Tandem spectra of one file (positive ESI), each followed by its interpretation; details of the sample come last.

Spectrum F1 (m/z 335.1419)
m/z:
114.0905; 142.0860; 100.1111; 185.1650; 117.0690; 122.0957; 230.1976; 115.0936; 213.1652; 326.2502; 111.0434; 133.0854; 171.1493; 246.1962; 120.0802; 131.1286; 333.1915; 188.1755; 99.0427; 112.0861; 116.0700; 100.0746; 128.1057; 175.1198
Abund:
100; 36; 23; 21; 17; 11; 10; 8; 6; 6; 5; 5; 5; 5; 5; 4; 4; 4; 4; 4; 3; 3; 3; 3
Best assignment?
Tentatively Lipoyllysine, NC(CCCCNC(=O)CCCCC1CCSS1)C(=O)O (C14H26N2O3S2, [M+H]+). A better scan would help confirm this. Eluted at 309 s.
Fragment ions: 100.1111 C6H14N+; 111.0434 C6H7O2+; 114.0905 C6H12NO+; 117.0690 C9H9+; 120.0802 C8H10N+; 122.0957 C8H12N+; 142.0860 C7H12NO2+; 171.1493 C9H19N2O+; 185.1650 C10H21N2O+; 213.1652 C13H25S+
Possible structures for C14H26N2O3S2 [M+H]+ (probability): Lipoyllysine, NC(CCCCNC(=O)CCCCC1CCSS1)C(=O)O (62%); other (38%)

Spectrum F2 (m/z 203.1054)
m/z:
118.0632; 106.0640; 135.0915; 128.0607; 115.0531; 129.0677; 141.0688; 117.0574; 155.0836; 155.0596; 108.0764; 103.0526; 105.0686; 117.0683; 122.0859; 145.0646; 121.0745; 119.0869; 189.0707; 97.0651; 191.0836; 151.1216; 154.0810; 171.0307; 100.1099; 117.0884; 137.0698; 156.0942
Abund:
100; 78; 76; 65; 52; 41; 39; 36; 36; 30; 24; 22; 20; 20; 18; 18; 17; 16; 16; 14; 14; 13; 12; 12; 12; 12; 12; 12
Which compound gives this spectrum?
Ion formula probably C13H15O2+. Some main peaks are unassigned, so the spectrum may be mixed. Eluted at 314 s.

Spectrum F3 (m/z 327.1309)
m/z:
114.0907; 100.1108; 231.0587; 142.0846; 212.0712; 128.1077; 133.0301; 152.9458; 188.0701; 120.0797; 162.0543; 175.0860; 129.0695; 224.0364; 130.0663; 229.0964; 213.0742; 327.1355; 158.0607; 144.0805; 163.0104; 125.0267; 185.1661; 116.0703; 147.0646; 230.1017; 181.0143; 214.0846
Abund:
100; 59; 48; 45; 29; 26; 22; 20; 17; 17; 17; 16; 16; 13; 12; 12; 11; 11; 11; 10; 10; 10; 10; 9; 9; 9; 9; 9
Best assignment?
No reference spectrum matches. Formula: undetermined. Small ions: 116.0703 C5H10NO2+, 100.1108 C6H14N+. Eluted at 315 s.

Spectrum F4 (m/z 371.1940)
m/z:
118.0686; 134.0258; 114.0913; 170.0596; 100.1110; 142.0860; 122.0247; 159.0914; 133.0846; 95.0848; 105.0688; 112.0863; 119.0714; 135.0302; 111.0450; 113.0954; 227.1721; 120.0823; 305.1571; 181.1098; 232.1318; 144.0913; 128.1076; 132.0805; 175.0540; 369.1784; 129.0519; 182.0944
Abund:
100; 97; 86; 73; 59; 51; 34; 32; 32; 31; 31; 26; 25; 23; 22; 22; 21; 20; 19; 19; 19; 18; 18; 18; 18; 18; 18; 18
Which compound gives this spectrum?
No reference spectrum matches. Formula: undetermined. Small ions: 111.0450 C6H7O2+, 100.1110 C6H14N+. Eluted at 320 s.

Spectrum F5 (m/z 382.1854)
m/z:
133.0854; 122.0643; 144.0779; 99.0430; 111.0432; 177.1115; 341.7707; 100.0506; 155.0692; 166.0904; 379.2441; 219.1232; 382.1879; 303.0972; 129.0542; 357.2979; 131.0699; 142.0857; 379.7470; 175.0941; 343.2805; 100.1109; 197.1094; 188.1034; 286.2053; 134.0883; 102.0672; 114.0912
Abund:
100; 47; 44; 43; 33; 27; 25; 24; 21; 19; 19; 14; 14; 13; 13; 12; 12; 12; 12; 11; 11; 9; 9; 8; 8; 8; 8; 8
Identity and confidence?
Ion formula probably C19H28NO7+. A better scan would help confirm this. Eluted at 319 s.
Fragment ions: 99.0430 C5H7O2+; 100.1109 C6H14N+; 111.0432 C6H7O2+; 114.0912 C6H12NO+; 129.0542 C6H9O3+; 131.0699 C6H11O3+; 133.0854 C6H13O3+; 142.0857 C7H12NO2+; 155.0692 C8H11O3+; 175.0941 C8H15O4+; 219.1232 C10H19O5+; 382.1879 precursor

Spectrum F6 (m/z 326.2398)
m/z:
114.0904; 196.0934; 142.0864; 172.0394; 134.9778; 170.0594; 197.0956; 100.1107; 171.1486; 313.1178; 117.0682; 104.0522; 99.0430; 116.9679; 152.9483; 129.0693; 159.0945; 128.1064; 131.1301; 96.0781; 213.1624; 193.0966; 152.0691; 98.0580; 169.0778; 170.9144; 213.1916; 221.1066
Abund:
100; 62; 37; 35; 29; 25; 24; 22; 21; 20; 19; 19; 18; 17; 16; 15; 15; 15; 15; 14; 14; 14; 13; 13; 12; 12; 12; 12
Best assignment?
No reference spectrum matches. Formula: undetermined. Small ions: 131.1301 C5H15N4+, 100.1107 C6H14N+. Eluted at 301 s.

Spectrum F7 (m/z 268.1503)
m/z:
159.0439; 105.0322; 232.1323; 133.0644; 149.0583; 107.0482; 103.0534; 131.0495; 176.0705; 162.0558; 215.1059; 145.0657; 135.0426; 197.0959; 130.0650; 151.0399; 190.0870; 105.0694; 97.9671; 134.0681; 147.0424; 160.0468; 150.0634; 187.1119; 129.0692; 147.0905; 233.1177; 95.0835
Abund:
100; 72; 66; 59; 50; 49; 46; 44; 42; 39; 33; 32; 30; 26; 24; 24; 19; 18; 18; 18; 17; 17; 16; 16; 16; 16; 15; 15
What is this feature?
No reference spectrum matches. Ranked ion formulas (unconfirmed): C14H22NO4+ 0.15. Eluted at 307 s.

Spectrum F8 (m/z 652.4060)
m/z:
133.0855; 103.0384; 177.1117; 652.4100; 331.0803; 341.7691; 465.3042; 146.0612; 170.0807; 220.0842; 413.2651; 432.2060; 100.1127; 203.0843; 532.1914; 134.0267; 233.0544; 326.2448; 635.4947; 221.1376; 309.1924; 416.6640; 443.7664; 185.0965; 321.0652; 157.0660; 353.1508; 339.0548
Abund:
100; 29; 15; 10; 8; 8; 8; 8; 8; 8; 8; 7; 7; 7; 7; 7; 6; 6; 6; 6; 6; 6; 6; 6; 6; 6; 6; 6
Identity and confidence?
[M+NH4]+ of C28H58O15, probably HO-PEG14-OH, OCCOCCOCCOCCOCCOCCOCCOCCOCCOCCOCCOCCOCCOCCO. Eluted at 315 s.
Fragment ions: 103.0384 C4H7O3+; 133.0855 C6H13O3+ (*CCOCCOCCO); 170.0807 C8H12NO3+; 185.0965 C13H13O+; 203.0843 C16H11+; 221.1376 C10H21O5+ (*CCOCCOCCOCCOCCO); 326.2448 C22H32NO+; 652.4100 precursor
Possible structures for C28H58O15 [M+NH4]+ (probability): HO-PEG14-OH, OCCOCCOCCOCCOCCOCCOCCOCCOCCOCCOCCOCCOCCOCCO (70%); other (30%)

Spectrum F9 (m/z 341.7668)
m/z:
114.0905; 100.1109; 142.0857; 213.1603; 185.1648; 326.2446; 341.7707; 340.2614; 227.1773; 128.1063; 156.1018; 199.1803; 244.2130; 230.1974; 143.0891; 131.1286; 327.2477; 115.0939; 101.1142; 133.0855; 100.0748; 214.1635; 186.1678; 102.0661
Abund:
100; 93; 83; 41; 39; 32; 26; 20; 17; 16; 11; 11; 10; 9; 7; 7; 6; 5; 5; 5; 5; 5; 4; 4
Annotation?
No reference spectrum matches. Formula: undetermined. Small ions: 131.1286 C5H15N4+, 100.1109 C6H14N+. Eluted at 316 s.

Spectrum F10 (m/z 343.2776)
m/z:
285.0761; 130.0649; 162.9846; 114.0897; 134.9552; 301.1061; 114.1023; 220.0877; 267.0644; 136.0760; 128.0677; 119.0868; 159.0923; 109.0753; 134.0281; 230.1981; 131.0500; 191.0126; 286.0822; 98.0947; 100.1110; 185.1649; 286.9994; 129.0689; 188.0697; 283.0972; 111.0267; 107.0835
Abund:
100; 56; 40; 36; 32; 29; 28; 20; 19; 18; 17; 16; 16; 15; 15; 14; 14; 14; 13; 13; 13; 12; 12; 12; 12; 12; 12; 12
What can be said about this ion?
Ion formula probably C16H35N6O2+. A better scan would help confirm this. Eluted at 300 s.

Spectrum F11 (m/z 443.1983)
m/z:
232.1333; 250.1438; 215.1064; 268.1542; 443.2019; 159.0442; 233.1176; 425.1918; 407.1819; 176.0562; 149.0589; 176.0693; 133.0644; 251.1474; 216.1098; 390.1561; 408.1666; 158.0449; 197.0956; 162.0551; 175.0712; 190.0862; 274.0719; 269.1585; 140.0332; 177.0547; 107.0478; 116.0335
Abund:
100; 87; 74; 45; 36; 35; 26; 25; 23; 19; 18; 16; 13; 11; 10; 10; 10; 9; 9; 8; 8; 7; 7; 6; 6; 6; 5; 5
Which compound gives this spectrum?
[M+H]+ of C20H30N2O9, probably Amicoumacin B, CC(C)CC(NC(=O)C(O)C(O)C(N)CC(=O)O)C(O)Cc1cccc(O)c1C(=O)O. Eluted at 311 s.
Fragment ions: 107.0478 C7H7O+; 116.0335 C4H6NO3+; 133.0644 C9H9O+; 140.0332 C6H6NO3+; 149.0589 C9H9O2+; 158.0449 C6H8NO4+; 159.0442 C10H7O2+; 162.0551 C9H8NO2+; 175.0712 C6H11N2O4+; 176.0693 C10H10NO2+; 177.0547 C10H9O3+; 190.0862 C11H12NO2+; 197.0956 C14H13O+; 215.1064 C14H15O2+; 232.1333 C14H18NO2+; 233.1176 C14H17O3+; 250.1438 C14H20NO3+; 268.1542 C14H22NO4+ (*NC(CC(C)C)C(O)Cc1cccc(O)c1C(=O)O); 390.1561 C20H24NO7+; 407.1819 C20H27N2O7+; 408.1666 C20H26NO8+; 425.1918 C20H29N2O8+; 443.2019 precursor
Possible structures for C20H30N2O9 [M+H]+ (probability): Amicoumacin B, CC(C)CC(NC(=O)C(O)C(O)C(N)CC(=O)O)C(O)Cc1cccc(O)c1C(=O)O (74%); other (26%)

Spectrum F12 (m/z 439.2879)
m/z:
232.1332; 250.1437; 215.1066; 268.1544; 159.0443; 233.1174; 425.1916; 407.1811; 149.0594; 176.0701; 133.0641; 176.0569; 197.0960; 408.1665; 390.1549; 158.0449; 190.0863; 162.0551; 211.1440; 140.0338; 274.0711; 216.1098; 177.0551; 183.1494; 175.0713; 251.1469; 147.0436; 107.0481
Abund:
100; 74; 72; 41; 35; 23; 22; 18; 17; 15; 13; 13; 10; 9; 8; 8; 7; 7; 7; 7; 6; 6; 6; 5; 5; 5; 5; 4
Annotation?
Ion formula probably C22H39N4O5+. Eluted at 307 s.
Fragment ions: 107.0481 C7H7O+; 133.0641 C9H9O+; 140.0338 C6H6NO3+; 147.0436 C9H7O2+; 149.0594 C9H9O2+; 158.0449 C6H8NO4+; 159.0443 C10H7O2+; 162.0551 C9H8NO2+; 175.0713 C6H11N2O4+; 176.0701 C10H10NO2+; 177.0551 C10H9O3+; 183.1494 C10H19N2O+; 190.0863 C11H12NO2+; 197.0960 C14H13O+; 211.1440 C11H19N2O2+; 215.1066 C14H15O2+; 232.1332 C14H18NO2+; 233.1174 C14H17O3+; 250.1437 C14H20NO3+; 268.1544 C14H22NO4+

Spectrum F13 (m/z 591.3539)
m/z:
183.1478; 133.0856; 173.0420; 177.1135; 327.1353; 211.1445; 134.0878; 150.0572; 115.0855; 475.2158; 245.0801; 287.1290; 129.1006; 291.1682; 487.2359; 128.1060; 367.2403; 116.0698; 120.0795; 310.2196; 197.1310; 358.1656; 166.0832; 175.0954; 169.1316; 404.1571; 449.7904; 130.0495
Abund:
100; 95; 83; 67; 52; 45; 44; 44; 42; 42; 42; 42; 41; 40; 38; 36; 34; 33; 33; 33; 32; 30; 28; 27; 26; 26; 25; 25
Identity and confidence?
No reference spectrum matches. Formula: undetermined. Small ions: 116.0698 C5H10NO2+, 115.0855 C5H11N2O+. Eluted at 308 s.

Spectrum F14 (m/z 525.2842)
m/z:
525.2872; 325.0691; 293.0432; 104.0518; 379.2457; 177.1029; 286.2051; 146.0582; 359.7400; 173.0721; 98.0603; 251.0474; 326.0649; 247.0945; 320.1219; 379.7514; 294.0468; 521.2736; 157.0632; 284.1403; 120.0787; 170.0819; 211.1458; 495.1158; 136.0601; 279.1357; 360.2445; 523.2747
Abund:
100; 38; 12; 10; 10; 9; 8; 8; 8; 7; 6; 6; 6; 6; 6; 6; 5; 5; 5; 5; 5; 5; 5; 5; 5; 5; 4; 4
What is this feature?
Ion formula probably C22H46NaO12+. Another ion of the same compound would help confirm this. Eluted at 291 s.

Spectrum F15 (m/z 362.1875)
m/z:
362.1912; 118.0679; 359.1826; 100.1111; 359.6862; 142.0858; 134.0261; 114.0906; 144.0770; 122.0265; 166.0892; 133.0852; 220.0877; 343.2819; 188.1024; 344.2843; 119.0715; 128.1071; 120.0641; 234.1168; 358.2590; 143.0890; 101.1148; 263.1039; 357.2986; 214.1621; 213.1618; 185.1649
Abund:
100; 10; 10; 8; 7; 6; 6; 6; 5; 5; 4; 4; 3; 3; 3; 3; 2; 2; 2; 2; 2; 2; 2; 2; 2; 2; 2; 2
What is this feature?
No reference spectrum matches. Formula: undetermined. Small ions: 120.0641 C4H10NO3+, 100.1111 C6H14N+. Eluted at 319 s.

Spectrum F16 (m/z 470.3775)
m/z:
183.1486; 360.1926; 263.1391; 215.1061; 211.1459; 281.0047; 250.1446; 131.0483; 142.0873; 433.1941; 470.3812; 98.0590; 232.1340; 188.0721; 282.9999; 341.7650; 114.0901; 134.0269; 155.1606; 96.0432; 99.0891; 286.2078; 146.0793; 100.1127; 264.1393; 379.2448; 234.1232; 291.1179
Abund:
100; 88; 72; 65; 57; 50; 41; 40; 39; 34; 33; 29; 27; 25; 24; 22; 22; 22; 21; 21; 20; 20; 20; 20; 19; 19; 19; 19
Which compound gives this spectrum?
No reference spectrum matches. Formula: undetermined. Small ions: 146.0793 C6H12NO3+, 142.0873 C7H12NO2+, 100.1127 C6H14N+. Eluted at 317 s.

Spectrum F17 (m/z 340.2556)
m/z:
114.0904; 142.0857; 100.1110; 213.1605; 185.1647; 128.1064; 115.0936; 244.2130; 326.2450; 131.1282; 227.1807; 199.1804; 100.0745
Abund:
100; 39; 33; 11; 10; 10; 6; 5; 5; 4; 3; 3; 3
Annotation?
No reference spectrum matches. Ranked ion formulas (unconfirmed): C18H34N3O3+ 0.20. Small ions: 100.1110 C6H14N+. Eluted at 317 s.

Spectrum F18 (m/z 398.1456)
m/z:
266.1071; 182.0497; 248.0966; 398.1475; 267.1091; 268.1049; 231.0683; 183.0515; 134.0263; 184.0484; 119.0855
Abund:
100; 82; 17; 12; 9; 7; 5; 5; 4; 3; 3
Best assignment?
Tentatively 2-Methylthioribosyl-trans-zeatin, CSc1nc(NCC=C(C)CO)c2ncn(C3OC(CO)C(O)C3O)c2n1 (C16H23N5O5S, [M+H]+). Eluted at 318 s.
Fragment ions: 134.0263 C4H8NO2S+; 266.1071 C11H16N5OS+; 398.1475 precursor
Possible structures for C16H23N5O5S [M+H]+ (probability): 2-Methylthioribosyl-trans-zeatin, CSc1nc(NCC=C(C)CO)c2ncn(C3OC(CO)C(O)C3O)c2n1 (68%); other (32%)

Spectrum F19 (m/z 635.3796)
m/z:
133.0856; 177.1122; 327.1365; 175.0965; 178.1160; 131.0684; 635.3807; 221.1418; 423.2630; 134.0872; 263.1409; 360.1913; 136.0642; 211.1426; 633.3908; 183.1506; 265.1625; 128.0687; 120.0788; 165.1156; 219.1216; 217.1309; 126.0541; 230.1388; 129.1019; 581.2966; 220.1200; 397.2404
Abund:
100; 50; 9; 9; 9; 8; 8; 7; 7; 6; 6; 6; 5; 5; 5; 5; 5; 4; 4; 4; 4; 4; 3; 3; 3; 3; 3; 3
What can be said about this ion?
Tentatively HO-PEG14-OH, OCCOCCOCCOCCOCCOCCOCCOCCOCCOCCOCCOCCOCCOCCO (C28H58O15, [M+H]+). Eluted at 313 s.
Fragment ions: 131.0684 C6H11O3+; 133.0856 C6H13O3+; 175.0965 C8H15O4+; 263.1409 C19H19O+; 265.1625 C12H25O6+; 635.3807 precursor
Possible structures for C28H58O15 [M+H]+ (probability): HO-PEG14-OH, OCCOCCOCCOCCOCCOCCOCCOCCOCCOCCOCCOCCOCCOCCO (56%); other (44%)

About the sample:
Species: Photorhabdus or Xenorhabdus
MS platform: impact
Preparation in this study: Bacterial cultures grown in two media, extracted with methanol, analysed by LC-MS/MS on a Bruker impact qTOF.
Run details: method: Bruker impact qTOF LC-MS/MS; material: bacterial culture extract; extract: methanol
Title: PhotoXeno Thai screen
Tags: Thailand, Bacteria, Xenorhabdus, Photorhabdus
